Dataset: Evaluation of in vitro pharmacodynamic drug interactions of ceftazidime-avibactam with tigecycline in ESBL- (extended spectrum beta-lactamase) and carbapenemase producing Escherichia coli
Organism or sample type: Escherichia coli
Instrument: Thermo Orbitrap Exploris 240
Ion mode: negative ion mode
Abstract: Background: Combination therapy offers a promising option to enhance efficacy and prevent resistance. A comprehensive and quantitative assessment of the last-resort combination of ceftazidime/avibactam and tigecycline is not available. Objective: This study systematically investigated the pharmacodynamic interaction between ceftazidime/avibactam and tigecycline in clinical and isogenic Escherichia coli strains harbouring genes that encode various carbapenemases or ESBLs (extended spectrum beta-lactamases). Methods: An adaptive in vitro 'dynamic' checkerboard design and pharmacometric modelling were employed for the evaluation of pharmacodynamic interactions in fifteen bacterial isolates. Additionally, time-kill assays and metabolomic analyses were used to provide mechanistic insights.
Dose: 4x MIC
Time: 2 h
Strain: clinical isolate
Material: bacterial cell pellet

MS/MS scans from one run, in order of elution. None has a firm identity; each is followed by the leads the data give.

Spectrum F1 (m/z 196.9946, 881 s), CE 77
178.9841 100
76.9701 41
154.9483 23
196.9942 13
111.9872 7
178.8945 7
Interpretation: Reads as inorganic or metal-containing ion. This scan alone may not settle the call.

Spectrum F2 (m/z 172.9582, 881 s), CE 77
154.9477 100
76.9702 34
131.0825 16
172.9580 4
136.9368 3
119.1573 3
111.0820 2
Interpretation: Neutral losses: H2O to 154.9477. The ion is C2H5O5S2-. This scan alone may not settle the call.

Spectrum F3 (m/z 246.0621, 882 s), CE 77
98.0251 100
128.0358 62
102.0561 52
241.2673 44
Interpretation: Peaks explained: 128.0358 C5H6NO3-, 102.0561 C4H8NO2-, 98.0251 C4H4NO2-. C9H12NO7-; most likely C9H13NO7 as [M-H]-. No structure assigned.
Candidates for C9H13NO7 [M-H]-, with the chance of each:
- 43% N(2)-Succinylglutamate, O=C(O)CCC(=O)NC(CCC(=O)O)C(=O)O
- 5% O=C(O)CC(=O)NC1C(O)OC(CO)C2OC12
- 3% CC(C(=O)O)C(NC(=O)CCC(=O)O)C(=O)O (in silico)
- 49% something else

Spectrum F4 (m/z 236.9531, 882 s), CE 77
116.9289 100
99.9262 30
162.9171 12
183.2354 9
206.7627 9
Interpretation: Reads as metal adduct ion.

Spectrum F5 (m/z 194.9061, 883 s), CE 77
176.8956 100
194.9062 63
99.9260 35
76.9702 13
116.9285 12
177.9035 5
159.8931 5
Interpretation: Reads as inorganic or metal-containing ion.

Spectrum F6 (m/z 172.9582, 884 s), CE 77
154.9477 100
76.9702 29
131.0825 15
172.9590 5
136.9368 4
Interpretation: Neutral losses: H2O to 154.9477. Best ion formula, uncertain: C2H5O5S2-. This scan alone may not settle the call.

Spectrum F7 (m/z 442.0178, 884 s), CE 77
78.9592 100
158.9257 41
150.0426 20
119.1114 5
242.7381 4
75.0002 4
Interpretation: Likely Guanosine diphosphate, Nc1nc(=O)c2ncn(C3OC(COP(=O)(O)OP(=O)(O)O)C(O)C3O)c2[nH]1 (C10H15N5O11P2, [M-H]-).
Candidates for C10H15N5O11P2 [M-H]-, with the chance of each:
- 82% Guanosine diphosphate, Nc1nc(=O)c2ncn(C3OC(COP(=O)(O)OP(=O)(O)O)C(O)C3O)c2[nH]1
- 18% something else

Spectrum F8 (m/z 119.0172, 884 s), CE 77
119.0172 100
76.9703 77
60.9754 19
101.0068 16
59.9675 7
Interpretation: Neutral losses: H2O to 101.0068, C3H6 to 76.9703. Fragments: 101.0068 C4H5OS-, 76.9703 CHO2S-, 60.9754 CHOS-. Best ion formula, uncertain: C4H7O2S-.

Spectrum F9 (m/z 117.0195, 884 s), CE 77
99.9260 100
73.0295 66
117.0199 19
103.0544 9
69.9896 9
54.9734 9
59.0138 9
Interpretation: Neutral losses: CO2 to 73.0295. Fragment formulas: 73.0295 C3H5O2-, 59.0138 C2H3O2-. The ion is C4H5O4-. The spectrum may be mixed.

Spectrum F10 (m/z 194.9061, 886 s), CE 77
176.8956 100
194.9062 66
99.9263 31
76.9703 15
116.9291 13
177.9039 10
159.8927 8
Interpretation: Reads as inorganic or metal-containing ion.

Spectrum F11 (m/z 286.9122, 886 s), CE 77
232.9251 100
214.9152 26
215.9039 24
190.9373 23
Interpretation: Reads as inorganic or metal-containing ion.

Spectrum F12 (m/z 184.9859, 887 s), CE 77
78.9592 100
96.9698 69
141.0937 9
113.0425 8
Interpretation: Reads as inorganic or metal-containing ion.

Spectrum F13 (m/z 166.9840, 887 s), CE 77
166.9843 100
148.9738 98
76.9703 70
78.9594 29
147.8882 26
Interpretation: Reads as inorganic or metal-containing ion.

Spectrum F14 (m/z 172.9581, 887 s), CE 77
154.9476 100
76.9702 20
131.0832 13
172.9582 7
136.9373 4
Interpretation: Neutral losses: H2O to 154.9476. Best ion formula, uncertain: C2H5O5S2-. This scan alone may not settle the call.

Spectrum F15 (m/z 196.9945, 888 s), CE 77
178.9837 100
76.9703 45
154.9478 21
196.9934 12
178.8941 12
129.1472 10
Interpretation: Reads as inorganic or metal-containing ion.

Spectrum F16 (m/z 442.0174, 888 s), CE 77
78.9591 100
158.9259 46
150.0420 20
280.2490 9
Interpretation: Likely Guanosine diphosphate, Nc1nc(=O)c2ncn(C3OC(COP(=O)(O)OP(=O)(O)O)C(O)C3O)c2[nH]1 (C10H15N5O11P2, [M-H]-). Likely class: Purine nucleotides.
Candidates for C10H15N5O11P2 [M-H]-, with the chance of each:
- 82% Guanosine diphosphate, Nc1nc(=O)c2ncn(C3OC(COP(=O)(O)OP(=O)(O)O)C(O)C3O)c2[nH]1
- 18% something else

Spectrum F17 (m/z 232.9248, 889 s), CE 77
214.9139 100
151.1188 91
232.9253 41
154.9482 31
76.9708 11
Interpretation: Reads as inorganic or metal-containing ion. The spectrum may be mixed.

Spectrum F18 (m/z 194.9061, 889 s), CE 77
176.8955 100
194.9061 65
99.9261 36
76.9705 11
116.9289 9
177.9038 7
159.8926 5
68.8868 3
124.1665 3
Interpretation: Reads as inorganic or metal-containing ion.

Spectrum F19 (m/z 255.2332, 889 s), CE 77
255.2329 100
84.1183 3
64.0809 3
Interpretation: Best ion formula, uncertain: C16H31O2-. This scan alone may not settle the call.

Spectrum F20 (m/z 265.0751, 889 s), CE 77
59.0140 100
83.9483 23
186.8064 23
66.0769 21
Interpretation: C10H17O6S-; most likely C10H18O6S as [M-H]-. No structure assigned. This scan alone may not settle the call.

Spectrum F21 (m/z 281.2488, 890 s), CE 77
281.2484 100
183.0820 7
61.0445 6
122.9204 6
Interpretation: The ion is C18H33O2-.

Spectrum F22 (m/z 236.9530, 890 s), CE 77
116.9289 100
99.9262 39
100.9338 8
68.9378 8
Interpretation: Reads as inorganic or metal-containing ion. This scan alone may not settle the call.

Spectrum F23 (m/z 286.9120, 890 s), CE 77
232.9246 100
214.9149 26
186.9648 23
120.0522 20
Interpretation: Reads as inorganic or metal-containing ion.

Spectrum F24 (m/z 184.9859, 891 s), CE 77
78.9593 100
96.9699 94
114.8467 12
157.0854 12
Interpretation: Peaks explained: 96.9699 H2O4P-, 78.9593 O3P-. Tentatively 3-phosphoglyceric acid, O=C(O)C(O)COP(=O)(O)O or a related isomer (C3H7O7P, [M-H]-).
Candidates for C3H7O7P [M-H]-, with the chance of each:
- 41% 3-phosphoglyceric acid, O=C(O)C(O)COP(=O)(O)O
- 26% 2-phosphoglyceric acid, O=C(O)C(CO)OP(=O)(O)O
- 33% something else

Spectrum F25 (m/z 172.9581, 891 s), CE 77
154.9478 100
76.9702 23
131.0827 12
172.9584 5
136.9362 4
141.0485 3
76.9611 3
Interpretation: Neutral losses: H2O to 154.9478. Best ion formula, uncertain: C2H5O5S2-. This scan alone may not settle the call.

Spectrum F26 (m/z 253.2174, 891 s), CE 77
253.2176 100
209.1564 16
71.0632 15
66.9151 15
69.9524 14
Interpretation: C16H29O2-; most likely C16H30O2 as [M-H]-. No structure assigned.

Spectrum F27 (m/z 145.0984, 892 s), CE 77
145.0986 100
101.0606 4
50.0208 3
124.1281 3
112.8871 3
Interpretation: The ion is C6H13N2O2-.

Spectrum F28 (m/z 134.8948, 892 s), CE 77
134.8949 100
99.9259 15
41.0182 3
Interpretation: Reads as inorganic or metal-containing ion. This scan alone may not settle the call.

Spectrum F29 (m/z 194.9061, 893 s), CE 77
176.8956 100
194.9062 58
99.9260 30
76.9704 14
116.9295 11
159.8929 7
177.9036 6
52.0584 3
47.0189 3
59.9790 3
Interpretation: Reads as inorganic or metal-containing ion.
